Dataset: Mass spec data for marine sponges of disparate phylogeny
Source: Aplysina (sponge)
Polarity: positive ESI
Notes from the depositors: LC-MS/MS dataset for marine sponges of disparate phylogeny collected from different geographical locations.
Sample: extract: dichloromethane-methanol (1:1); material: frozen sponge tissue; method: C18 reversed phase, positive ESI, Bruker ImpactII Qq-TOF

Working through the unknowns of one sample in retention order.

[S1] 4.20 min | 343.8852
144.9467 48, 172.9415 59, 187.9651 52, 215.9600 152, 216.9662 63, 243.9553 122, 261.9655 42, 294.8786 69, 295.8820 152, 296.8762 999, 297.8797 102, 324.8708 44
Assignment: Likely inorganic or metal-containing ion. Estimated probability 0.80.

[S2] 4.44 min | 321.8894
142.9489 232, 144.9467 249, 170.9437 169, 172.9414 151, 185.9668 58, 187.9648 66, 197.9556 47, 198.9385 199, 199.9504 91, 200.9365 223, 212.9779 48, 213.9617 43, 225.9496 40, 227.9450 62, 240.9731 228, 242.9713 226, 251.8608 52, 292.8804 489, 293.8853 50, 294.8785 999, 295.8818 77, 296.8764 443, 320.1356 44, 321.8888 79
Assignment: Likely inorganic or metal-containing ion. Estimated probability 0.80.

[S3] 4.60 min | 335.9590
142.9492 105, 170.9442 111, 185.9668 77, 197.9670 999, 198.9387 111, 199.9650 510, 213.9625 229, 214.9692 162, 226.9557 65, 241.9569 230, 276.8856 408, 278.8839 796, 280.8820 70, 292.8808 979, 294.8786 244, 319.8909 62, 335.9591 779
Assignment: Likely inorganic or metal-containing ion. Estimated probability 0.80.

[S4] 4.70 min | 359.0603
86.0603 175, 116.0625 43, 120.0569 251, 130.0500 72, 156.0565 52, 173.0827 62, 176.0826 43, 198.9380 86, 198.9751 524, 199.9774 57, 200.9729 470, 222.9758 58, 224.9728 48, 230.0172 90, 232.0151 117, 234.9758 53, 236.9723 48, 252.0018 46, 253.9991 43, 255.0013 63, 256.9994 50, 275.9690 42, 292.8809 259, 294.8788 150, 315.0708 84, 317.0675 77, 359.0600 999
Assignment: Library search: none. No confident formula. Mass differences fit CO2 to 315.0708, C5H7NO3 to 230.0172. Low-mass fragments fit 130.0500 C5H8NO3+, 86.0603 C4H8NO+.

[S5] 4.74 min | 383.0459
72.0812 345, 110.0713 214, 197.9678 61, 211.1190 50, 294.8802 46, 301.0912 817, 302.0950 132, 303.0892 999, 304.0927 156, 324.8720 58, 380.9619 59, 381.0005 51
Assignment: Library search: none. No confident formula. Mass differences fit SO3 to 303.0892. Low-mass fragments fit 110.0713 C5H8N3+, 72.0812 C4H10N+. Often a marker: 110.0713 (histidine immonium); isomers are possible.

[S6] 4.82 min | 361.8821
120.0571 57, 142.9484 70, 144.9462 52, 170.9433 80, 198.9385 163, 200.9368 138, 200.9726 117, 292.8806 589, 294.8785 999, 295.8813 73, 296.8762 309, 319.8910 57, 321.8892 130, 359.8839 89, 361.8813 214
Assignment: Likely inorganic or metal-containing ion. Estimated probability 0.80.

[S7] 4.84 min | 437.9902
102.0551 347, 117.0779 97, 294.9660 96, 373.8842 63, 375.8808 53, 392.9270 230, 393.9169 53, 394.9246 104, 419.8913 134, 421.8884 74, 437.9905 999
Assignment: Likely inorganic or metal-containing ion. Estimated probability 0.65.

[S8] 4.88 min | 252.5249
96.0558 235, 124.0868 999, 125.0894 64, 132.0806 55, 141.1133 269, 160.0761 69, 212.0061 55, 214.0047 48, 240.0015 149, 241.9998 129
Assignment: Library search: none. No confident formula.

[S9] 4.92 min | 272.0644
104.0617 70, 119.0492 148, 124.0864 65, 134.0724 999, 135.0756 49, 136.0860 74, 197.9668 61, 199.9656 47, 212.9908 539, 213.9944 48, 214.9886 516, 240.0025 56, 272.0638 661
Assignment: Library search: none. No confident formula. Mass differences fit C3H9N to 212.9908.

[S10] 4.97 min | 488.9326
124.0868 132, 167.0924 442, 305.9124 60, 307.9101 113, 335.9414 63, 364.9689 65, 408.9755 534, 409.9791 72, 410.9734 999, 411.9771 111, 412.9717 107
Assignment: Likely inorganic or metal-containing ion. Estimated probability 0.65.

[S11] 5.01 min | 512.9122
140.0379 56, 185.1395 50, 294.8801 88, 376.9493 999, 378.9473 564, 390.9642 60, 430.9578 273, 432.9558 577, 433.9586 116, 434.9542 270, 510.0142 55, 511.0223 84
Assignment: Likely inorganic or metal-containing ion. Estimated probability 0.65.

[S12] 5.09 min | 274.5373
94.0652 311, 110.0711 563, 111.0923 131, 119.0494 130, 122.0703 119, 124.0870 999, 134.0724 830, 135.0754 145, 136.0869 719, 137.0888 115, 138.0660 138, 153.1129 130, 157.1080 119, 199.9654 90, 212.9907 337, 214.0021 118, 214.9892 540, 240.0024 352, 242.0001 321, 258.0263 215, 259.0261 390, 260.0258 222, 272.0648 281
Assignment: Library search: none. No confident formula.

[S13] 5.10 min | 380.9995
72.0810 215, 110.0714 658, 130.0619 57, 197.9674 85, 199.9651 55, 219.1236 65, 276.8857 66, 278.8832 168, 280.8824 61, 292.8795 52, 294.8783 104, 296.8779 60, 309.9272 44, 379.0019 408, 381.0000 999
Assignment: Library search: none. No confident formula. Low-mass fragments fit 110.0714 C5H8N3+, 72.0810 C4H10N+. Often a marker: 110.0714 (histidine immonium); isomers are possible.

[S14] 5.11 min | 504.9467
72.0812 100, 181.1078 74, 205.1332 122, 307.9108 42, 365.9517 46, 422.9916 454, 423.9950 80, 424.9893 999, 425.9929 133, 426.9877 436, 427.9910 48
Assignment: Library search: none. No confident formula. Mass differences fit SO3 to 424.9893. Low-mass fragments fit 72.0812 C4H10N+.

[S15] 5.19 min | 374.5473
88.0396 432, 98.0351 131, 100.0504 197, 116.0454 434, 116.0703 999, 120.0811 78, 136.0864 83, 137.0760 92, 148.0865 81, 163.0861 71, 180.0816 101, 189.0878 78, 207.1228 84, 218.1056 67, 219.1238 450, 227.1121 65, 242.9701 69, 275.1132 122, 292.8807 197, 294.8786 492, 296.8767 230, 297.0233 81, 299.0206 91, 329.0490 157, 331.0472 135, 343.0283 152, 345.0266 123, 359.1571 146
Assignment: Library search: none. No confident formula. Low-mass fragments fit 148.0865 C8H10N3+, 136.0864 C7H10N3+, 120.0811 C8H10N+, 116.0703 C5H10NO2+, 100.0504 C3H6N3O+, 88.0396 C3H6NO2+.

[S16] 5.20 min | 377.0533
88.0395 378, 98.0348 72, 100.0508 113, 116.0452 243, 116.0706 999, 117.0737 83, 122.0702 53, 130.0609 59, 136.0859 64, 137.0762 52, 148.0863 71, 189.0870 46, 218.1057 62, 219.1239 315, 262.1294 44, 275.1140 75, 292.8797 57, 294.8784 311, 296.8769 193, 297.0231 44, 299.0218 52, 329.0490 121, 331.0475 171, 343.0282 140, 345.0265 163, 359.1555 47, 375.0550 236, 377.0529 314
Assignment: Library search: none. No confident formula. Mass differences fit CH4O to 345.0265, CH2O2 to 331.0475, CH4S to 329.0490. Low-mass fragments fit 116.0706 C5H10NO2+, 98.0348 C3H4N3O+, 88.0395 C3H6NO2+.

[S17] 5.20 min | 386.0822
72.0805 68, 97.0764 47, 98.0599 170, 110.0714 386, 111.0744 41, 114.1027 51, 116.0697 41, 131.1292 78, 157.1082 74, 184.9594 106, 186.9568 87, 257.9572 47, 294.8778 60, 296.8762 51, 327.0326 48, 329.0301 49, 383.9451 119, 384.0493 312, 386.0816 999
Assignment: Best ion formula, uncertain: C14H21BrN5O3+. Estimated probability 0.62.
Ranked candidates for C14H20BrN5O3 [M+H]+: N=C(N)NCCCCNC(=O)C(Cc1ccc(O)c(Br)c1)=NO 0.14 | none of these 0.86

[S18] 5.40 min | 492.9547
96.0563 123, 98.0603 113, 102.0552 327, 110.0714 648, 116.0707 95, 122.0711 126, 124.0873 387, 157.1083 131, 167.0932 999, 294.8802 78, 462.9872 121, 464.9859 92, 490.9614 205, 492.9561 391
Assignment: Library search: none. No confident formula. Low-mass fragments fit 157.1083 C6H13N4O+, 122.0711 C6H8N3+, 116.0707 C5H10NO2+, 110.0714 C5H8N3+, 102.0552 C4H8NO2+, 98.0603 C5H8NO+. Often a marker: 110.0714 (histidine immonium); isomers are possible.

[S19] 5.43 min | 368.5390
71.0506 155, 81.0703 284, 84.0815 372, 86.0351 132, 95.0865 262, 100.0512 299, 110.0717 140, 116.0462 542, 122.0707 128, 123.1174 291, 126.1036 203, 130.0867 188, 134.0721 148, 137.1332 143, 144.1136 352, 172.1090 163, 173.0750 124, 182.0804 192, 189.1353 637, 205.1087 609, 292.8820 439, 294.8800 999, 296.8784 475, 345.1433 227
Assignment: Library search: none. No confident formula. Low-mass fragments fit 137.1332 C10H17+, 130.0867 C6H12NO2+, 123.1174 C9H15+, 122.0707 C6H8N3+, 95.0865 C7H11+, 84.0815 C5H10N+, 81.0703 C6H9+. Often a marker: 84.0815 (lysine or pipecolate immonium); isomers are possible.
